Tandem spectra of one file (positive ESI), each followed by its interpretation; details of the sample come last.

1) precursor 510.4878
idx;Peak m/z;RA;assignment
1;226.253;100;C15H32N+
2;227.257;17;
3;272.258;11;C16H34NO2+
ID: [M+H]+ of C32H63NO3; probably 2-(hexadecanoylamino)hexadecanoic acid, CCCCCCCCCCCCCCCC(=O)NC(CCCCCCCCCCCCCC)C(=O)O or a near isomer. Class: Carboxylic acids and derivatives. Confidence 0.79. RT 10.9 min.
Candidates for C32H63NO3 [M+H]+, with the chance of each: 79% 2-(hexadecanoylamino)hexadecanoic acid, CCCCCCCCCCCCCCCC(=O)NC(CCCCCCCCCCCCCC)C(=O)O; 21% other

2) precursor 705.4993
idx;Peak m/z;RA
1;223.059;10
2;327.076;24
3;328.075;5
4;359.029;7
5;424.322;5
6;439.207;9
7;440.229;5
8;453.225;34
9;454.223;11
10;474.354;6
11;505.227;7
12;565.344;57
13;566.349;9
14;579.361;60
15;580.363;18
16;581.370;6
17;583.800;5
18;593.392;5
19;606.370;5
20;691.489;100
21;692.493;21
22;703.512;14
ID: Best ion formula, uncertain: C45H70O4P+. This scan alone may not settle the call. RT 10.9 min.

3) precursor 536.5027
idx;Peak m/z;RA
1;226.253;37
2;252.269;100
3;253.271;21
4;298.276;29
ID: Formula candidates: C34H66NO3+ (35% of fragment height). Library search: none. RT 10.9 min.

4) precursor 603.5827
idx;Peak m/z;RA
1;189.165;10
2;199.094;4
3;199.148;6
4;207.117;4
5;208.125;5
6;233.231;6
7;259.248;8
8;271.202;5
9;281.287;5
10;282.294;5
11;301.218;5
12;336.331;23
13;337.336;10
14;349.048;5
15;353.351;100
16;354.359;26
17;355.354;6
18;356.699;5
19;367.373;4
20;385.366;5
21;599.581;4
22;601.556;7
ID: Formula candidates: C39H75N2O2+ (32% of fragment height). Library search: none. RT 11.0 min.

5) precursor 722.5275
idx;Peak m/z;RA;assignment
1;310.097;4;
2;327.077;7;C18H16O4P+
3;328.091;4;
4;453.219;31;C27H34O4P+
5;579.360;58;C36H52O4P+
6;580.363;15;
7;581.360;7;
8;583.353;5;
9;593.377;6;C37H54O4P+
10;704.490;5;
11;705.502;100;C45H70O4P+ (loss of NH3)
12;706.503;48;
13;707.508;19;
14;720.539;8;
ID: Best ion formula, uncertain: C45H73NO4P+. This ion alone may not settle the call. Confidence 0.62. RT 11.0 min.

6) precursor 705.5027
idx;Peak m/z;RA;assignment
1;191.142;10;
2;251.053;6;
3;280.310;5;
4;281.054;4;
5;295.135;4;
6;327.080;36;
7;439.201;5;C26H32O4P+
8;453.216;62;
9;454.231;7;
10;467.251;5;
11;565.345;10;C35H50O4P+
12;566.346;5;
13;577.343;6;C36H50O4P+
14;579.357;100;C36H52O4P+
15;580.363;20;
16;581.363;8;
17;691.485;21;C44H68O4P+ (loss of CH2)
18;692.480;5;
19;703.393;5;
20;703.515;5;
21;703.631;6;
22;705.501;67;precursor
ID: Best ion formula, uncertain: C45H70O4P+. This scan alone may not settle the call. Confidence 0.71. RT 11.1 min.
Candidates for C45H69O4P [M+H]+, with the chance of each: 13% tris(2-nonylphenyl) phosphate, CCCCCCCCCc1ccccc1OP(=O)(Oc1ccccc1CCCCCCCCC)Oc1ccccc1CCCCCCCCC; 3% tris(4-nonylphenyl) phosphate, CCCCCCCCCc1ccc(OP(=O)(Oc2ccc(CCCCCCCCC)cc2)Oc2ccc(CCCCCCCCC)cc2)cc1; 84% other

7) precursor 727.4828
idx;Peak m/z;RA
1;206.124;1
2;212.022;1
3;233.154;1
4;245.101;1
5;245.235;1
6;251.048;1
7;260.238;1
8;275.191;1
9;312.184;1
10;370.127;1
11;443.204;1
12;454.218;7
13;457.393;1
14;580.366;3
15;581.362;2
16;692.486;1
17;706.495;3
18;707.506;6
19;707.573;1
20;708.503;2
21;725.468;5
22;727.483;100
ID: Best ion formula, uncertain: C45H69NaO4P+. This ion alone may not settle the call. RT 11.1 min.

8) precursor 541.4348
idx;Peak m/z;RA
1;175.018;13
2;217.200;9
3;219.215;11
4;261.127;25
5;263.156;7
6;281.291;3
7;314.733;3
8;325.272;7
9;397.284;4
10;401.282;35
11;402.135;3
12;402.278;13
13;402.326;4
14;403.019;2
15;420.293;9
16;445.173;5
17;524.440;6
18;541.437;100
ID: Best ion formula, uncertain: C30H63NaO4P+. This scan alone may not settle the call. RT 11.2 min.

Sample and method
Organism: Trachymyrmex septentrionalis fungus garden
Mass spectrometer: maXis
Study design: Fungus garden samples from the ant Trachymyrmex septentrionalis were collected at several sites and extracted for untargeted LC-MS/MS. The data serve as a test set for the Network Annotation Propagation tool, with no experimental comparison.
Method: C18 reversed phase, ESI, maXis Q-TOF
Extract: dichloromethane/methanol
Material: fungus garden
Title: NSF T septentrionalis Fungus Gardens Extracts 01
